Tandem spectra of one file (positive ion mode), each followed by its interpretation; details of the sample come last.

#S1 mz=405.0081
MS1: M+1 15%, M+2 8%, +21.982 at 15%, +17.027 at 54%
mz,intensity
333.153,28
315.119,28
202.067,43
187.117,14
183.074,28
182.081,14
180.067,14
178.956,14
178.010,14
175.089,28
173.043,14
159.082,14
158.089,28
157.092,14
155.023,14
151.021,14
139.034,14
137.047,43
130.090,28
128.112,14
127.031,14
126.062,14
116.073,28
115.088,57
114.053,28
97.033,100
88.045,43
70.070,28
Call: Tentative composition C9H15N2O12P2+. Retention 416 s.

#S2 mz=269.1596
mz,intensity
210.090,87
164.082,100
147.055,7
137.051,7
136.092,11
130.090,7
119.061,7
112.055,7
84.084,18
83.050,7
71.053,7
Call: Tentative formulas, best first: C12H21N4O3+ (score 0.16, explains 58%). Neutral losses: C3H9N to 210.090. Retention 416 s.

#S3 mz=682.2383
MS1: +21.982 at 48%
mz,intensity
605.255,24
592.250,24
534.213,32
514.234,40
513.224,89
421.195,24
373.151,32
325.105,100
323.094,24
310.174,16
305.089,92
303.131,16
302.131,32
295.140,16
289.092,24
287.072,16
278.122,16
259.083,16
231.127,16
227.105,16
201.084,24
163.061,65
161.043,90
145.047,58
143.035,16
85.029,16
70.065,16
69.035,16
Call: Fragments: 513.224 C21H37O14+, 305.089 C12H17O9+. Tentative composition C24H44NO21+. (p = 0.57). Retention 417 s.

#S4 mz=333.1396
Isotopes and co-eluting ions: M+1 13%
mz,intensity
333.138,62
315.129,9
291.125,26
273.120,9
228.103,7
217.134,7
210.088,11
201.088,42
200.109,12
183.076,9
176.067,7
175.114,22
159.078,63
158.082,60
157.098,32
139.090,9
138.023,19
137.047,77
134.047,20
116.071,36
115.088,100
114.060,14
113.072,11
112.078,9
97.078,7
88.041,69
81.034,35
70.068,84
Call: Small ions: 116.071 C5H10NO2+, 115.088 C5H11N2O+, 113.072 C5H9N2O+, 88.041 C3H6NO2+. Retention 416 s.

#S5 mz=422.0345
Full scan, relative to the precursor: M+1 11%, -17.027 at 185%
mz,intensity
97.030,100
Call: [M+NH4]+ of C9H14N2O12P2, probably Uridine 5'-diphosphate, O=c1ccn(C2OC(COP(=O)(O)OP(=O)(O)O)C(O)C2O)c(=O)[nH]1. (p = 0.88). Retention 416 s.
Ranked candidates for C9H14N2O12P2 [M+NH4]+: Uridine 5'-diphosphate, O=c1ccn(C2OC(COP(=O)(O)OP(=O)(O)O)C(O)C2O)c(=O)[nH]1: 0.88; something else: 0.12

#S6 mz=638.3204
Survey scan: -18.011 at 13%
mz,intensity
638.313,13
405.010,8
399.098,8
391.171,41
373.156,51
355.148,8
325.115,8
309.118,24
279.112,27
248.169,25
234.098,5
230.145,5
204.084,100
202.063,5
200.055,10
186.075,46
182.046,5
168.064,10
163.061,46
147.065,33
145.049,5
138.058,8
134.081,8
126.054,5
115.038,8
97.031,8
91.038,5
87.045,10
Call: Small ions: 134.081 C5H12NO3+, 87.045 C4H7O2+. Retention 416 s.

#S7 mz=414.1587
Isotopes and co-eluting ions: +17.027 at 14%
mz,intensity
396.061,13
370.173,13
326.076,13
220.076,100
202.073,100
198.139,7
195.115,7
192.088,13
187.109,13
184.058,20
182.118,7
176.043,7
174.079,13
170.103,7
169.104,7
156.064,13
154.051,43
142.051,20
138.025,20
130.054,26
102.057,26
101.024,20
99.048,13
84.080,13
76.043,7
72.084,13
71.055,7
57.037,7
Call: Neutral losses: CO2 to 370.173. Small ions: 102.057 C4H8NO2+, 84.080 C5H10N+. Retention 417 s.

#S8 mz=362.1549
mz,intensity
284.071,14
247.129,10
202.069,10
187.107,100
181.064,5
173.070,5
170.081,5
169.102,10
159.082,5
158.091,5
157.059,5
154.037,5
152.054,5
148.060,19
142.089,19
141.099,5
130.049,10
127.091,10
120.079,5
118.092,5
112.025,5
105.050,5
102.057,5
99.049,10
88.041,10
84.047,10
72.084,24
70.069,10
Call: Main product ions: 187.107 C8H15N2O3+, 169.102 C13H13+, 148.060 C5H10NO4+, 88.041 C3H6NO2+. Tentative composition C14H24N3O8+. (p = 0.58). Retention 417 s.
Ranked candidates for C14H23N3O8 [M+H]+: Asp-Val-Glu, CC(C)C(NC(=O)C(N)CC(=O)O)C(=O)NC(CCC(=O)O)C(=O)O: 0.21; Val-Asp-Glu, CC(C)C(N)C(=O)NC(CC(=O)O)C(=O)NC(CCC(=O)O)C(=O)O: 0.16; something else: 0.63

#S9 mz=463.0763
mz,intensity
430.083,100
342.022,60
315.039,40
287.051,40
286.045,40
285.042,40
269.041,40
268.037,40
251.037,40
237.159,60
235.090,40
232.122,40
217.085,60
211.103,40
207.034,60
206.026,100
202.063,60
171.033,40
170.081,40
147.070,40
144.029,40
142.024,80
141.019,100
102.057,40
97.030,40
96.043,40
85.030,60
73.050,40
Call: Neutral losses: C6H8O6 to 287.051. Small ions: 102.057 C4H8NO2+, 85.030 C4H5O2+. Retention 418 s.

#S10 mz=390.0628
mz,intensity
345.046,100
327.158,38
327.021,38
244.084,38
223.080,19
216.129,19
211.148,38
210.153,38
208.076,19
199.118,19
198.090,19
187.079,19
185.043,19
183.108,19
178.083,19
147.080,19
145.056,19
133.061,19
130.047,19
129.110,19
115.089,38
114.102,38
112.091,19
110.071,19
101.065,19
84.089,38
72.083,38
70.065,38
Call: Neutral losses: CH3NO to 345.046. Small ions: 114.102 C5H12N3+, 72.083 C4H10N+, 70.065 C4H8N+. The spectrum may be mixed. Retention 414 s.

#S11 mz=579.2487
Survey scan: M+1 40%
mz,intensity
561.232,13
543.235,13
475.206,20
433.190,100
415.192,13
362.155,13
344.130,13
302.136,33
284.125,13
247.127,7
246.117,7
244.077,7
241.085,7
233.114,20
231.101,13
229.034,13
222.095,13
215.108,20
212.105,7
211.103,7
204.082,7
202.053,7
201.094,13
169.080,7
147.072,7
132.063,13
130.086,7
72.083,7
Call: Neutral losses: 2 H2O to 543.235. Small ions: 72.083 C4H10N+. Retention 414 s.

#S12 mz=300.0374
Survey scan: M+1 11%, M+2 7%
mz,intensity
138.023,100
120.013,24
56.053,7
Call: Tentative formulas, best first: C8H14NO9S+ (score 0.21, explains 45%); C8H16NO7P2+ (score 0.10, explains 50%). Retention 416 s.

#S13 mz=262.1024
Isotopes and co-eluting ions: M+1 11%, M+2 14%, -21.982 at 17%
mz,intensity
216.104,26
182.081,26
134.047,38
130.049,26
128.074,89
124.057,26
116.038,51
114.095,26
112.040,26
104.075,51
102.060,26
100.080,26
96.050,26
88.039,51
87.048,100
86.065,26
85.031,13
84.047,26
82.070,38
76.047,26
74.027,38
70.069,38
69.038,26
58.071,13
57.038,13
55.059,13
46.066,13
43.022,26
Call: Small ions: 112.040 C5H6NO2+, 88.039 C3H6NO2+, 46.066 C2H8N+. Retention 415 s.

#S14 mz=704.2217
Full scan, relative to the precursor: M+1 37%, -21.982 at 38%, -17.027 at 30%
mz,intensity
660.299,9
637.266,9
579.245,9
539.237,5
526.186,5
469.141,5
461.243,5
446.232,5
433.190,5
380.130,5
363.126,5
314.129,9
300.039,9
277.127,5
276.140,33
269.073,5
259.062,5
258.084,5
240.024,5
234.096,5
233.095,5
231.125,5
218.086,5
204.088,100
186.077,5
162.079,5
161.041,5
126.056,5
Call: Tentative composition C24H43NNaO21+. This ion alone may not settle the call. (p = 0.81). Retention 415 s.

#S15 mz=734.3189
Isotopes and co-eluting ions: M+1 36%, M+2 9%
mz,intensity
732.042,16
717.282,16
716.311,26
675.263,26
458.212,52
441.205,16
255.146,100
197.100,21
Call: Not annotated. Retention 418 s.

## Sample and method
Sample origin: Haliotis discus hannai
Acquired on: ABI Sciex 5600 TripleTOF
Material: hepatopancreas
Treatment: 31 °C acute heat for 3 hours
Acclimation: 30 °C for 62 days
Method: positive ion mode, HILIC
Sample: heat exposure: group H exposure to 31°C for 3hours; chromatography: HILIC; Acquity UPLC BEH Amide (100 x 2.1mm, 1.7µm)
Project: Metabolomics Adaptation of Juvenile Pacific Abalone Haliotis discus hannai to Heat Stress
